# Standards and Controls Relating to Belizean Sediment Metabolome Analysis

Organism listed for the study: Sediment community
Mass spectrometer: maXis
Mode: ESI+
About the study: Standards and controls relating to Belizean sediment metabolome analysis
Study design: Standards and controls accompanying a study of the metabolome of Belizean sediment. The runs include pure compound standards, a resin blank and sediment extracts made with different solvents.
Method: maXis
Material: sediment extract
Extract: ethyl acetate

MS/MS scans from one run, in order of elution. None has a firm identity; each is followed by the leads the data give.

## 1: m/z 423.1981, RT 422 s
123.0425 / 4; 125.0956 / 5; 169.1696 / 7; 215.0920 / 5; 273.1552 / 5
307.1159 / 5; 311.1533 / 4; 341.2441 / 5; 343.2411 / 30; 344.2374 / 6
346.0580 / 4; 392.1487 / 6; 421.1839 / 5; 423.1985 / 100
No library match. Formula: undetermined. Mass differences fit SO3 to 343.2411. By mass alone: 125.0956 C8H13O+.

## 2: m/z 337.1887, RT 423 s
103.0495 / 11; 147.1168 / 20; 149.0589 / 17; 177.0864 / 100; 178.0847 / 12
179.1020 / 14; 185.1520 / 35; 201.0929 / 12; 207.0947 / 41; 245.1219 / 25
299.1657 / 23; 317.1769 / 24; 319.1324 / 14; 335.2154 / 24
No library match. Formula: undetermined. By mass alone: 103.0495 C3H7N2O2+.

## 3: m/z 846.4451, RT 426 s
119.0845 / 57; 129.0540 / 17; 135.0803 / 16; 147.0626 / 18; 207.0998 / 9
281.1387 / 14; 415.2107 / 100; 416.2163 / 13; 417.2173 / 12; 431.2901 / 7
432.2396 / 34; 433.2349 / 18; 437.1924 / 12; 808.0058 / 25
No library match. Formula: undetermined. By mass alone: 129.0540 C6H9O3+, 119.0845 C9H11+.

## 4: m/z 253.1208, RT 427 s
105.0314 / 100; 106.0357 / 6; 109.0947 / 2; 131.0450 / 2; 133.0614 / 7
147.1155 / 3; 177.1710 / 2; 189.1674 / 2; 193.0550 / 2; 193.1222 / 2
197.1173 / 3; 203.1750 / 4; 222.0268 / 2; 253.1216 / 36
Tentative composition C17H17O2+. A better scan would help confirm this. Some main peaks are unassigned, so the spectrum may be mixed.

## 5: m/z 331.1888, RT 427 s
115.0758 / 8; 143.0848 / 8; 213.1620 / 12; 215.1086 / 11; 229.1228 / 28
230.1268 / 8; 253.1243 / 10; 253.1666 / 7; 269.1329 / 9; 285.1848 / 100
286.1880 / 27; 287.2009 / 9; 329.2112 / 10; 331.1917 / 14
Tentative composition C20H27O4+.

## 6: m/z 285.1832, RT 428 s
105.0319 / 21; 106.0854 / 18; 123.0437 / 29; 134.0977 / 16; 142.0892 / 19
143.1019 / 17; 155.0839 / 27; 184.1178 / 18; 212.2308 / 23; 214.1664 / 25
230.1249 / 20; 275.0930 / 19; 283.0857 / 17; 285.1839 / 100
Tentative composition C19H25O2+. A better scan would help confirm this. Some main peaks are unassigned, so the spectrum may be mixed.

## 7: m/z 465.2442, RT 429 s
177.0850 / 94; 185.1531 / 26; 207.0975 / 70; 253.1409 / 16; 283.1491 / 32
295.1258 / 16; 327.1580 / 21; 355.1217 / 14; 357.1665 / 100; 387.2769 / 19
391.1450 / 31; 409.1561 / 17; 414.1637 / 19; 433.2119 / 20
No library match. Formula: undetermined.

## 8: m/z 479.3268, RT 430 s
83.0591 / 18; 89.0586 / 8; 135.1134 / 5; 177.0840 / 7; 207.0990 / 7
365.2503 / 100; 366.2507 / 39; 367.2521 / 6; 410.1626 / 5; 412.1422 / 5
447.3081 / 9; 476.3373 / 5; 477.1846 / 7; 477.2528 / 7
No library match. Formula: undetermined. By mass alone: 89.0586 C4H9O2+, 83.0591 C4H7N2+.

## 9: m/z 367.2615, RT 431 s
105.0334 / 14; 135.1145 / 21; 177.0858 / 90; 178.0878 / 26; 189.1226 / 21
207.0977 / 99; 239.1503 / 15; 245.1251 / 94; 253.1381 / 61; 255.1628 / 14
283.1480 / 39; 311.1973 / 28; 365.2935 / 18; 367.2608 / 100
Tentative composition C25H35O2+. A better scan would help confirm this. Some main peaks are unassigned, so the spectrum may be mixed.

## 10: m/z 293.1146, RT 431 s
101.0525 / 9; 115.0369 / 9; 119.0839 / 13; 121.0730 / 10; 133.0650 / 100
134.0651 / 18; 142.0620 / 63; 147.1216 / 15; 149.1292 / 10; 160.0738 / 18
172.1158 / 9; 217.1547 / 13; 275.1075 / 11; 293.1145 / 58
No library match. Formula: undetermined.

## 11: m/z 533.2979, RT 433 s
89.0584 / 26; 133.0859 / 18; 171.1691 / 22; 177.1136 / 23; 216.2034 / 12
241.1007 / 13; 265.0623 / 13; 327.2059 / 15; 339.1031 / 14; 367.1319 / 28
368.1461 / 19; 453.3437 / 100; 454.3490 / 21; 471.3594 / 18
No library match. Formula: undetermined. By mass alone: 89.0584 C4H9O2+.

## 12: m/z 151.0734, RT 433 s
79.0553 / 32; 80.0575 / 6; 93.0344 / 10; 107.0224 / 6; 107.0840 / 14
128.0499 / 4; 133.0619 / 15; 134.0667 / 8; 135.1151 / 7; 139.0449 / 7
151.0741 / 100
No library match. Formula: undetermined. Mass differences fit H2O to 133.0619, CO2 to 107.0840.

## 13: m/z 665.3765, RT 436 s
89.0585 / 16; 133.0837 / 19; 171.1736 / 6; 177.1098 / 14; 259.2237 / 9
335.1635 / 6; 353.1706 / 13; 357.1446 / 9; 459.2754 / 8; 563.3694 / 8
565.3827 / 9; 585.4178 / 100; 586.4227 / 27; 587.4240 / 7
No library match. Formula: undetermined. Mass differences fit SO3 to 585.4178. By mass alone: 171.1736 C11H23O+, 89.0585 C4H9O2+.

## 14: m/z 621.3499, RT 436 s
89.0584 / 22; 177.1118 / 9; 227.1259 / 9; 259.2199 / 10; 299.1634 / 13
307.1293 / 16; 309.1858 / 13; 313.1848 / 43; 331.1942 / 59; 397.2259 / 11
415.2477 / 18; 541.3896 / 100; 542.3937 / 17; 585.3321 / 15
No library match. Formula: undetermined. Mass differences fit SO3 to 541.3896. By mass alone: 89.0584 C4H9O2+.

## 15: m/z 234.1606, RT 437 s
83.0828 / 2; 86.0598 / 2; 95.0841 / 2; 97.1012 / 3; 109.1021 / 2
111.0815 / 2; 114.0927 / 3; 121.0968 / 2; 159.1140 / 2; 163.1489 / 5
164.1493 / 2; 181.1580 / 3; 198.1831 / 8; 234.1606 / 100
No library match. Formula: undetermined. Mass differences fit HCl to 198.1831. By mass alone: 86.0598 C4H8NO+.

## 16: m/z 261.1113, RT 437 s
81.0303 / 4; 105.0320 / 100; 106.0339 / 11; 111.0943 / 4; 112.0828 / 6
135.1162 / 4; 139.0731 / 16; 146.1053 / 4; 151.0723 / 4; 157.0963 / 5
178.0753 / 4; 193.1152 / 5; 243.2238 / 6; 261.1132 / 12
Tentative composition C15H17O4+. (p = 0.72).
Peak assignments: m/z 105.0320 C7H5O+; m/z 261.1132 C15H17O4+ (precursor)

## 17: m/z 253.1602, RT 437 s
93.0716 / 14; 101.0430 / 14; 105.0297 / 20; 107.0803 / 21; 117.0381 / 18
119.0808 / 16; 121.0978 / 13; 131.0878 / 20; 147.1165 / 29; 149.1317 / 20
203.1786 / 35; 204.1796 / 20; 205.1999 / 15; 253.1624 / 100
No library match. Formula: undetermined. By mass alone: 149.1317 C11H17+, 147.1165 C11H15+.

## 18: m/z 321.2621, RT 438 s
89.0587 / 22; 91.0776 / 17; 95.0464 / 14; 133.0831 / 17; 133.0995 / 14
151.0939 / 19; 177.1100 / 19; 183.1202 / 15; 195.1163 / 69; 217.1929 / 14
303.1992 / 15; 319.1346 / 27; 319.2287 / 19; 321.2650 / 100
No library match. Formula: undetermined. By mass alone: 89.0587 C4H9O2+.

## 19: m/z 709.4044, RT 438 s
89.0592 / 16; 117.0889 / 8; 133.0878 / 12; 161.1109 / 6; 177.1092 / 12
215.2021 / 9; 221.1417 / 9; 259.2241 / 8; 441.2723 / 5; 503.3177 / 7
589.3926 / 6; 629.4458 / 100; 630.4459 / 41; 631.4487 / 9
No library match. Formula: undetermined. Mass differences fit SO3 to 629.4458. By mass alone: 89.0592 C4H9O2+.

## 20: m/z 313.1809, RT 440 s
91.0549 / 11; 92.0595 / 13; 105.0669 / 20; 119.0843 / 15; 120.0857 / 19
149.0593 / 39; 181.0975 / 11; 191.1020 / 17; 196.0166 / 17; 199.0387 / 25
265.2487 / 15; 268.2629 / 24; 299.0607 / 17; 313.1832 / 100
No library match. Formula: undetermined. By mass alone: 119.0843 C9H11+.

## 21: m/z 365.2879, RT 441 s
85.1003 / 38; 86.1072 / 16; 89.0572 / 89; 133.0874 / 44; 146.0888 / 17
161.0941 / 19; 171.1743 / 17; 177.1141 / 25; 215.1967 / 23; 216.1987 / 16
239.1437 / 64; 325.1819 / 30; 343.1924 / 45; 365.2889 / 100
Tentative composition C19H41O6+. Some main peaks are unassigned, so the spectrum may be mixed.

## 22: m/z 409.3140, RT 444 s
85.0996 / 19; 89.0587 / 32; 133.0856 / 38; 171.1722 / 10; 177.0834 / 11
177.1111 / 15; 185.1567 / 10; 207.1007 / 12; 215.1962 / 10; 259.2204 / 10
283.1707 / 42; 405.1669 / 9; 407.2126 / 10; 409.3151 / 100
Tentative composition C21H45O7+. A better scan would help confirm this.

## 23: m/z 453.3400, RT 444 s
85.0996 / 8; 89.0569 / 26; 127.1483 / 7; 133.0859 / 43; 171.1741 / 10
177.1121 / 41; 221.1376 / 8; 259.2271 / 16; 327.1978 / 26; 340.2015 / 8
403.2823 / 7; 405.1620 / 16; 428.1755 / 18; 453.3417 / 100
Tentative composition C23H49O8+. A better scan would help confirm this.

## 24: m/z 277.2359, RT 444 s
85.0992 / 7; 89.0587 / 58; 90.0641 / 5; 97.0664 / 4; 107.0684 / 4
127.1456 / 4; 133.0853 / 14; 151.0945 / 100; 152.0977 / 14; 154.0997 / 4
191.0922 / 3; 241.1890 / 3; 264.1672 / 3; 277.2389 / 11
[M+H]+ of C15H32O4; best candidate, uncertain: 2-[2-(2-nonoxyethoxy)ethoxy]ethanol, CCCCCCCCCOCCOCCOCCO. (p = 0.51).
Possible structures for C15H32O4 [M+H]+ (probability): 2-[2-(2-nonoxyethoxy)ethoxy]ethanol, CCCCCCCCCOCCOCCOCCO, p=0.51; other, p=0.49
Peak assignments: m/z 151.0945 C6H15O4+

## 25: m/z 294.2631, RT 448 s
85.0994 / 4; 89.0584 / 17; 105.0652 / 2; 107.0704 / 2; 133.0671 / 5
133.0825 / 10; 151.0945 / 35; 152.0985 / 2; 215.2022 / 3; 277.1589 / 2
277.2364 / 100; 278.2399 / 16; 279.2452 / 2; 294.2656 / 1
Tentative composition C15H36NO4+. Another ion of the same compound would help confirm this. (p = 0.77).
Peak assignments: m/z 151.0945 C6H15O4+; m/z 277.2364 C15H33O4+ (NH3 lost)

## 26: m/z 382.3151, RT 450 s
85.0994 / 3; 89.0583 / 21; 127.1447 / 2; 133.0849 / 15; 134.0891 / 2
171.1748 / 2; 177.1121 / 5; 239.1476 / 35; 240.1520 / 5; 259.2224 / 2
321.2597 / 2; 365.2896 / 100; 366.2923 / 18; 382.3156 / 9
Ion formula C19H44NO6+; adduct and structure open. Another ion of the same compound would help confirm this.

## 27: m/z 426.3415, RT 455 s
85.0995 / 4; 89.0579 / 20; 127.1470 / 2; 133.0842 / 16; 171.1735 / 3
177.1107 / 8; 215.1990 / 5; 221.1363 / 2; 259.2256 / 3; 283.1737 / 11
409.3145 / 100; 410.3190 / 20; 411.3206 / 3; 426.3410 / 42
[M+NH4]+ of C21H44O7; best candidate, uncertain: CCCCCCCCCOCCOCCOCCOCCOCCOCCO. Likely class: Organooxygen compounds. (p = 0.60).
Possible structures for C21H44O7 [M+NH4]+ (probability): CCCCCCCCCOCCOCCOCCOCCOCCOCCO, p=0.60; other, p=0.40
Peak assignments: m/z 133.0842 C6H13O3+; m/z 177.1107 C8H17O4+; m/z 215.1990 C13H27O2+; m/z 283.1737 C12H27O7+; m/z 409.3145 C21H45O7+ (NH3 lost); m/z 426.3410 C21H48NO7+ (precursor)

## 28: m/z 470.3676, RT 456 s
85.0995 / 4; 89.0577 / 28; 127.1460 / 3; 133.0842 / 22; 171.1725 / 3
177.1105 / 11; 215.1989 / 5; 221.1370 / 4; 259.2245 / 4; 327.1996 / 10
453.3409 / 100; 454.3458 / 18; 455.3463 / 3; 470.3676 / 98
[M+NH4]+ of C23H48O8; best candidate, uncertain: CCCCCCCCCOCCOCCOCCOCCOCCOCCOCCO. Likely class: Organooxygen compounds. (p = 0.53).
Possible structures for C23H48O8 [M+NH4]+ (probability): CCCCCCCCCOCCOCCOCCOCCOCCOCCOCCO, p=0.53; other, p=0.47
Peak assignments: m/z 133.0842 C6H13O3+; m/z 177.1105 C8H17O4+; m/z 215.1989 C13H27O2+; m/z 327.1996 C14H31O8+; m/z 453.3409 C23H49O8+ (NH3 lost); m/z 470.3676 C23H52NO8+ (precursor)

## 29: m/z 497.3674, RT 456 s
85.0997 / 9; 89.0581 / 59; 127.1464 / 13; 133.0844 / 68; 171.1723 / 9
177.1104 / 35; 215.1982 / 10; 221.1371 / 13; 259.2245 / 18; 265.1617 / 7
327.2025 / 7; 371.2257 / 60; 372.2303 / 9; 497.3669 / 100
Ion C25H53O9+, likely [M+H]+ of C25H52O9; structure open. (p = 0.70).
Possible structures for C25H52O9 [M+H]+ (probability): CCCCCCCCCOCCOCCOCCOCCOCCOCCOCCOCCO, p=0.33; other, p=0.67
Peak assignments: m/z 85.0997 C6H13+; m/z 89.0581 C4H9O2+; m/z 127.1464 C9H19+; m/z 133.0844 C6H13O3+; m/z 171.1723 C11H23O+; m/z 177.1104 C8H17O4+; m/z 215.1982 C13H27O2+; m/z 221.1371 C10H21O5+; m/z 259.2245 C15H31O3+; m/z 265.1617 C12H25O6+; m/z 371.2257 C16H35O9+; m/z 497.3669 C25H53O9+ (precursor)
